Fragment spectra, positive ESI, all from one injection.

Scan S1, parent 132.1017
strong (>30%): 86.0966 [C5H12N+ (loss of CH2O2)] 132.1032 [C6H14NO2+ (precursor)]
medium (5-30%): 87.1005 91.0557 92.8986 98.0200 113.9657
weak (<5%): 75.0249 90.9033 93.0199 121.0323 124.0007
Assignment: [M+H]+ of C6H13NO2; a weak lead is Leucine, CC(C)CC(N)C(=O)O or something close to it. Class: Carboxylic acids and derivatives. This scan alone may not settle the call. It comes off at 178 s.
Structure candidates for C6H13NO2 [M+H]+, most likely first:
- Leucine, CC(C)CC(N)C(=O)O (0.56)
- Isoleucine, CCC(C)C(N)C(=O)O (0.06)
- none of these (0.38)

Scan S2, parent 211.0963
strong (>30%): 105.0341 [C7H5O+ (loss of C4H10O3)] 149.0592 [C9H9O2+ (loss of C2H6O2)]
medium (5-30%): 77.0386 [C6H5+ (loss of C5H10O4)] 84.9578 102.9664 106.0497 106.0802 114.0726 114.9489 121.0632 125.0593 [C7H9O2+ (loss of C4H6O2)] 129.9412 131.9293 133.1033 145.9516 147.0404 150.0486 151.1114 153.0243 168.0497 170.0417 170.9019 178.0569
weak (<5%): 113.0631 148.9974 152.0411 183.0217
Assignment: C11H15O4+; most likely C11H14O4 as [M+H]+. No structure assigned. It comes off at 179 s.
Structure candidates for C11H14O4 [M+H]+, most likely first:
- 2-(2-Hydroxyethoxy)ethyl benzoate, O=C(OCCOCCO)c1ccccc1 (0.18)
- none of these (0.82)

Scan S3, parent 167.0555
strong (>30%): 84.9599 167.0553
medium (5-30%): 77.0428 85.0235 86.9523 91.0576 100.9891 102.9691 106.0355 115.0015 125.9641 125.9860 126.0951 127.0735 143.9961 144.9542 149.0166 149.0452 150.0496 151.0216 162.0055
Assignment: Tentative composition C5H11O6+. This spectrum alone may not be enough to confirm it. Some main peaks are unassigned, so the spectrum may be mixed. It comes off at 180 s.

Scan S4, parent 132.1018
strong (>30%): 86.0961 [C5H12N+ (loss of CH2O2)] 132.0983
medium (5-30%): 90.0128 93.0197 113.9661
weak (<5%): 87.0958 90.9026 114.9600
Assignment: [M+H]+ of C6H13NO2; a weak lead is Leucine, CC(C)CC(N)C(=O)O or something close to it. Class: Carboxylic acids and derivatives. This scan alone may not settle the call. It comes off at 181 s.
Structure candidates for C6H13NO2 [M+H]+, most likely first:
- Leucine, CC(C)CC(N)C(=O)O (0.57)
- Isoleucine, CCC(C)C(N)C(=O)O (0.06)
- none of these (0.37)

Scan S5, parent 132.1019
strong (>30%): 86.0963 [C5H12N+ (loss of CH2O2)] 132.1035 [C6H14NO2+ (precursor)]
medium (5-30%): 87.0969 88.0238 90.9008 98.9749 103.0140 105.0332 115.9693 127.0510
weak (<5%): 113.9507
Assignment: C6H14NO2+; most likely C6H13NO2 as [M+H]+. No structure assigned. This scan alone may not settle the call. It comes off at 183 s.
Structure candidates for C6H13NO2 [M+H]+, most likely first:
- Isoleucine, CCC(C)C(N)C(=O)O (0.23)
- Leucine, CC(C)CC(N)C(=O)O (0.04)
- none of these (0.73)

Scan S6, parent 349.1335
strong (>30%): 124.0892 178.0863 [C10H12NO2+ (loss of C6H9N3OS)] 204.0463 [C9H8N4S+•] 349.1315 [C16H21N4O3S+ (precursor)]
medium (5-30%): 80.9667 96.0786 106.0646 [C7H8N+] 109.0696 120.0440 [C7H6NO+] 120.0811 [C8H10N+] 121.0837 122.0653 123.0694 128.9636 [C4HO3S+] 136.0538 [C3H10N3OS+] 152.9998 [C7H5O2S+ (loss of C9H16N4O)] 164.1106 168.0134 177.0670 [C9H9N2O2+ (loss of C7H12N2OS)] 186.0341 206.0515 213.1122 [C12H13N4+ (loss of C4H8O3S)] 223.0700 226.0594 240.9422 248.0924 291.0869 309.0486
Assignment: C16H21N4O3S+; most likely C16H20N4O3S as [M+H]+. No structure assigned. It comes off at 188 s.
Structure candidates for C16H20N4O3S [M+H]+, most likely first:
- Cc1cc(C)nc(NS(=O)(=O)c2ccc(NC(=O)C(C)C)cc2)n1 (0.18)
- CCCC(=O)Nc1ccc(S(=O)(=O)Nc2cc(C)nc(C)n2)cc1 (0.06)
- none of these (0.76)

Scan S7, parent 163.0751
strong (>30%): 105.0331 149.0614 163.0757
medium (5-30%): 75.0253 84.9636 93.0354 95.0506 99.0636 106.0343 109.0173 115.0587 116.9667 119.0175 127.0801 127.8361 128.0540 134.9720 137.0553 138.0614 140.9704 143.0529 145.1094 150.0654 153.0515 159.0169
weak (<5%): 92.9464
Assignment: C10H11O2+; most likely C10H10O2 as [M+H]+. No structure assigned. It comes off at 190 s.

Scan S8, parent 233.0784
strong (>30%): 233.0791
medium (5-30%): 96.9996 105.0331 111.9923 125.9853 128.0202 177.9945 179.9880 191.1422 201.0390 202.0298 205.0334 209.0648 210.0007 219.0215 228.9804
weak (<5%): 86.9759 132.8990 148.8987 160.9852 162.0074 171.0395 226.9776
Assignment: Tentative composition C11H14NaO4+. This scan alone may not settle the call. It comes off at 192 s.

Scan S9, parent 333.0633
strong (>30%): 149.0594 [C9H9O2+ (loss of C3H5N4NaO2S)] 333.0609 [C12H14N4NaO4S+ (precursor)]
medium (5-30%): 105.0330 [C7H5O+] 150.0662 [C7H8N3O+ (loss of C5H6NNaO3S)]
weak (<5%): 86.0943 137.0067 143.8864 149.0191 150.0142 150.9071 160.0654 160.9948 176.0714 [C10H10NO2+ (loss of C2H4N3NaO2S)] 177.1151 178.9986 183.0004 191.0654 198.0184 205.1313 225.1336 258.0253 261.0625 268.9750 269.1041 269.8268 292.1251 296.0555 330.1422
Assignment: [M+Na]+ of C12H14N4O4S; best candidate, uncertain: Sulfadimethoxine, COc1cc(NS(=O)(=O)c2ccc(N)cc2)nc(OC)n1. Another ion of the same compound would help confirm this. It comes off at 193 s.

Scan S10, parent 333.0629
strong (>30%): 149.0598 [C9H9O2+ (loss of C3H5N4NaO2S)]
medium (5-30%): 105.0326 150.0611 333.0633 [C12H14N4NaO4S+ (precursor)]
weak (<5%): 75.1058 77.0352 89.0588 110.0303 130.0676 140.0831 143.0378 149.0119 155.1059 160.9845 164.1191 182.9843 207.9733 215.0246 215.0605 224.9755 225.0534 235.0875 244.9063 255.0541 269.0847 277.0245 299.2430 307.2112
Assignment: [M+Na]+ of C12H14N4O4S; best candidate, uncertain: Sulfadimethoxine, COc1cc(NS(=O)(=O)c2ccc(N)cc2)nc(OC)n1. Class: Benzene and substituted derivatives. Another ion of the same compound would help confirm this. It comes off at 194 s.

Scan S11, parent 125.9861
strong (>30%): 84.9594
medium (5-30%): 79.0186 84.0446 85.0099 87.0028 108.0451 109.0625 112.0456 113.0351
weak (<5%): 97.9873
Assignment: Reads as inorganic or metal-containing ion. It comes off at 195 s.

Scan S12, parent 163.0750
strong (>30%): 105.0335 [C7H5O+ (loss of C3H6O)] 163.0778
medium (5-30%): 77.0398 [C6H5+ (loss of C4H6O2)] 84.9595 93.0374 101.0358 106.0414 115.0571 116.9824 117.0688 118.0245 122.0196 123.0721 127.0150 127.0916 135.0446 [C8H7O2+ (loss of C2H4)] 137.0539 140.9887 145.1016 147.0872 149.0563
weak (<5%): 79.0196 113.1331 138.9982
Assignment: C10H11O2+; most likely C10H10O2 as [M+H]+. No structure assigned. It comes off at 196 s.
Structure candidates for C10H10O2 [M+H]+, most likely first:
- Benzoylacetone, CC(=O)CC(=O)c1ccccc1 (0.39)
- 3-methyl-2,4-benzodioxepine, CC1OC=c2ccccc2=CO1 (0.15)
- 1-(7-methoxycyclohepta-1,3,4,6-tetraen-1-yl)ethanone, COC1=CC=C=CC=C1C(C)=O (0.11)
- Allyl benzoate, C=CCOC(=O)c1ccccc1 (0.04)
- none of these (0.31)

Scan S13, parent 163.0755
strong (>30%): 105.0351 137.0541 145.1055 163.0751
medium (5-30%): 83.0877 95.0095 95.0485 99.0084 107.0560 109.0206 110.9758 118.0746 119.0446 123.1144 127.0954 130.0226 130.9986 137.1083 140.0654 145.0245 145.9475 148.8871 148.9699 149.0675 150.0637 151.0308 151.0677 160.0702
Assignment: C10H11O2+; most likely C10H10O2 as [M+H]+. No structure assigned. Some main peaks are unassigned, so the spectrum may be mixed. It comes off at 197 s.

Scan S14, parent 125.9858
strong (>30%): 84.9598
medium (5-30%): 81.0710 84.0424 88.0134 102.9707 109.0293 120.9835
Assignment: Reads as calcium adduct ion (CaC3H4NO2+). It comes off at 198 s.

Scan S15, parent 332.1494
strong (>30%): 105.0334 [C7H5O+] 149.0595 [C9H9O2+ (loss of C9H13NO3)]
medium (5-30%): 150.0628
weak (<5%): 172.8710 174.8972 200.0298 212.9240 234.0004 236.0533 243.9004 268.1996 281.1292 283.0918 288.0512
Assignment: The ion is C18H22NO5+. This scan alone may not settle the call. It comes off at 199 s.

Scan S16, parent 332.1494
strong (>30%): 105.0323 149.0594 [C9H9O2+ (loss of C9H13NO3)]
medium (5-30%): 150.0613
weak (<5%): 98.9818 103.9793 137.0096 139.0119 141.0675 149.0331 153.0959 160.9938 163.0284 168.0666 171.0103 193.0294 203.0911 208.9277 209.0292 241.0909 254.0223 255.0484 293.0683 295.1985 296.1537 307.9622
Assignment: The ion is C18H22NO5+. This scan alone may not settle the call. It comes off at 202 s.

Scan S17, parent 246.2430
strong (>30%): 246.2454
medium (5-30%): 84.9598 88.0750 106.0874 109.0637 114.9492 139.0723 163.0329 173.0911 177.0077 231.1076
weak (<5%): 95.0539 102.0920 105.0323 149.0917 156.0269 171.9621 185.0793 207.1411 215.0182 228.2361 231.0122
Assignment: Fragments with one fitting formula: 106.0874 C4H12NO2+, 88.0750 C4H10NO+. Formula: undetermined. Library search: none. It comes off at 204 s.

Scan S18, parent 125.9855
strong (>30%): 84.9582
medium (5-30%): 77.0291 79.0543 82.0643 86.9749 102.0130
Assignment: Reads as calcium adduct ion (CaC3H4NO2+). This scan alone may not settle the call. It comes off at 204 s.

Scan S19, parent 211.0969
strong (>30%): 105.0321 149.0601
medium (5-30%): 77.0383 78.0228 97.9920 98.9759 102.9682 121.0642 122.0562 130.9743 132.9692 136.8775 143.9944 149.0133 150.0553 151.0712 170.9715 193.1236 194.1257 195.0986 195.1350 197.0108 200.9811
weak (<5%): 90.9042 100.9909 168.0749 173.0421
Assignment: C11H15O4+; most likely C11H14O4 as [M+H]+. No structure assigned. It comes off at 206 s.

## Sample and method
Acquired on: maXis
Run details: run type: blank
Study: CMI - UVA Fecal Metabolomics 10.11.2018
